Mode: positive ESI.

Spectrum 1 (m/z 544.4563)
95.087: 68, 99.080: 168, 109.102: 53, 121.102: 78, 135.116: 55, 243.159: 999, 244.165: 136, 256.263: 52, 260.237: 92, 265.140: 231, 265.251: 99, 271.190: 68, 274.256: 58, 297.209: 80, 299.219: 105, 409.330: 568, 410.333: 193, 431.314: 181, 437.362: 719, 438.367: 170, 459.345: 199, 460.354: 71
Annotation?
Best ion formula, uncertain: C31H62NO6+. RT = 654 s

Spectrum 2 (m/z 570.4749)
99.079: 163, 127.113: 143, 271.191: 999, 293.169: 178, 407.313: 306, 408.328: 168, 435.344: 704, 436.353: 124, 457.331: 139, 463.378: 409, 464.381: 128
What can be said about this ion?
Best ion formula, uncertain: C33H64NO6+. RT = 656 s

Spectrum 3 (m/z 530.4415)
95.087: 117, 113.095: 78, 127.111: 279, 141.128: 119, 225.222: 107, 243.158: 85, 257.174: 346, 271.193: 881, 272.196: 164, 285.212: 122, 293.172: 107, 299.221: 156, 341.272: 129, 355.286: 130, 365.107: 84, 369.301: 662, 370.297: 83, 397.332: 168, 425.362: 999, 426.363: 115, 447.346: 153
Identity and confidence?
Best ion formula, uncertain: C30H60NO6+. RT = 664 s.
Peak formulas, by exact mass: 113.095 C7H13O+ | 127.111 C8H15O+ | 243.158 C13H23O4+ | 257.174 C14H25O4+ | 271.193 C18H25NO+• | 299.221 C17H31O4+ | 369.301 C22H41O4+ | 397.332 C24H45O4+ | 425.362 C26H49O4+

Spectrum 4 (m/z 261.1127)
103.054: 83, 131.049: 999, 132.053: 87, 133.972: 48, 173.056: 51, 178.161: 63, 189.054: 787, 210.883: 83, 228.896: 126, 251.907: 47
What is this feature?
[M+H]+ of C15H16O4; a weak lead is Isomeranzin, COc1ccc2ccc(=O)oc2c1CC(=O)C(C)C or something close to it. RT = 667 s.
Peak formulas, by exact mass: 103.054 C8H7+ | 131.049 C9H7O+ | 189.054 C11H9O3+ loss of C4H8O
Structure candidates, most likely first: Meranzin, COc1ccc2ccc(=O)oc2c1CC(O)C(C)(C)O as [M+H-H2O]+: 0.13 | Isomeranzin, COc1ccc2ccc(=O)oc2c1CC(=O)C(C)C as [M+H]+: 0.09 | Meranzin, COc1ccc2ccc(=O)oc2c1CC1OC1(C)C as [M+H]+: 0.08 | something else: 0.70

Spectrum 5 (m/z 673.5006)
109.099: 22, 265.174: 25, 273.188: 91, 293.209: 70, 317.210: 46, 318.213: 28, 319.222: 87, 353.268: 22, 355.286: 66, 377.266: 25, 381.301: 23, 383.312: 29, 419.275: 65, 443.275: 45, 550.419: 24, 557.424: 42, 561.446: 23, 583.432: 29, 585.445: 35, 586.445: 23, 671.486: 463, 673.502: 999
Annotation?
Best ion formula, uncertain: C39H70NaO7+. This scan alone may not settle the call. RT = 673 s

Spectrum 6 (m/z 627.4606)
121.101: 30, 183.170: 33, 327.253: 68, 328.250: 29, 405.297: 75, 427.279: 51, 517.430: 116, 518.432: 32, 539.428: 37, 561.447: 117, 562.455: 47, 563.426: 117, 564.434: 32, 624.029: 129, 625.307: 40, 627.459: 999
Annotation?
The ion is C37H64NaO6+. Likely class: Glycerolipids. RT = 690 s.
Peak formulas, by exact mass: 121.101 C9H13+ | 327.253 C19H35O4+ | 427.279 C25H40NaO4+ | 627.459 precursor

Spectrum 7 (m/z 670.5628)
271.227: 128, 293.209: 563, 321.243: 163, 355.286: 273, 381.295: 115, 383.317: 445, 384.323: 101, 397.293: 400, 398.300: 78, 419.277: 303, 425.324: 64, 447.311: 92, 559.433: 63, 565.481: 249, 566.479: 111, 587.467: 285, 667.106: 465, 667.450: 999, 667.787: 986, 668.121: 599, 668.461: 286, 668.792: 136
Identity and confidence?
Best ion formula, uncertain: C39H76NO7+. This ion alone may not settle the call. Some main peaks are unassigned, so the spectrum may be mixed. RT = 699 s

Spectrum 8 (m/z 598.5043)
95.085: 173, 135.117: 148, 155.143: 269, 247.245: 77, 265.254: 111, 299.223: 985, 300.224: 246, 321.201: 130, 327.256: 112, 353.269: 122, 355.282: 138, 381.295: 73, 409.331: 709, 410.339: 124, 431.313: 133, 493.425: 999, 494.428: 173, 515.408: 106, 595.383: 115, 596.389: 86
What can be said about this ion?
By mass alone: 135.117 C10H15+, 95.085 C7H11+. Formula: undetermined. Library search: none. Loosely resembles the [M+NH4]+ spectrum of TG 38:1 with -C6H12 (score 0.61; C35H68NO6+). RT = 712 s

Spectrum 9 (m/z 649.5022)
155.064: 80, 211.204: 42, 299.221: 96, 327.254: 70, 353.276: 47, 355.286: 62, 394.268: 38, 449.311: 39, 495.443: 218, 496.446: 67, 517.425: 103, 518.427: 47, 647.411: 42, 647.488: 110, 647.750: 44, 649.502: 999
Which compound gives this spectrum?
Best ion formula, uncertain: C37H70NaO7+. This scan alone may not settle the call. RT = 720 s

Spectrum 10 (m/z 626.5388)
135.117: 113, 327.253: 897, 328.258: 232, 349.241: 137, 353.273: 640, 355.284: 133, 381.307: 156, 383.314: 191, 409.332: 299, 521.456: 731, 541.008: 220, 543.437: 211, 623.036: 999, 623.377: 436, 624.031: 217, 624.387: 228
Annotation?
The ion is C37H72NO6+. Some main peaks are unassigned, so the spectrum may be mixed. RT = 753 s

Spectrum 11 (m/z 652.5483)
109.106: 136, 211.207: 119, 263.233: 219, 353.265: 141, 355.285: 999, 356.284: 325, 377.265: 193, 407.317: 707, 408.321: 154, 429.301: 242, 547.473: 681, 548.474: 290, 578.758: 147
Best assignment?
Best ion formula, uncertain: C39H74NO6+. RT = 756 s.
Peak formulas, by exact mass: 355.285 C21H39O4+ | 407.317 C25H43O4+

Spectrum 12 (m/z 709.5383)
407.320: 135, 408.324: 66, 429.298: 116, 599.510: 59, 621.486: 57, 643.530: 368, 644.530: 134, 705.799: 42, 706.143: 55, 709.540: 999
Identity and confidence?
Best ion formula, uncertain: C43H74NaO6+. RT = 762 s.
Peak formulas, by exact mass: 643.530 C41H71O5+ loss of C2H3NaO | 709.540 precursor

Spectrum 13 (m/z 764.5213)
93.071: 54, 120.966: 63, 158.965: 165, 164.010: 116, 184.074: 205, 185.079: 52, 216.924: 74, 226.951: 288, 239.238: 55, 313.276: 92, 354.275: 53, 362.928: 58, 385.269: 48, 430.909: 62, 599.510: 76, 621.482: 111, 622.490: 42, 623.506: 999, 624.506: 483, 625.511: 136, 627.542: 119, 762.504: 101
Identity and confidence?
The ion is C43H75NO8P+. RT = 789 s

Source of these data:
Source given for the study: food metagenome
Mass spectrometer: maXis
Material: food and beverage
Method: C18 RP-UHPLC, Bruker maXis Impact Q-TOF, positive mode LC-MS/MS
Extract: ethanol
Project: Global Foodomics dataset 3500
